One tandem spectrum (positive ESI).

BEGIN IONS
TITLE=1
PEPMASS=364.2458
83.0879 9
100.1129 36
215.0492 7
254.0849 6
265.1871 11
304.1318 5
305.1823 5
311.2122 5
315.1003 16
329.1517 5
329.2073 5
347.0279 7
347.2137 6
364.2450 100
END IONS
Neutral losses: H2O + NH3 to 329.2073. By mass alone: 100.1129 C6H14N+. No formula scored well. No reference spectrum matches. Elutes at 0.5 min.

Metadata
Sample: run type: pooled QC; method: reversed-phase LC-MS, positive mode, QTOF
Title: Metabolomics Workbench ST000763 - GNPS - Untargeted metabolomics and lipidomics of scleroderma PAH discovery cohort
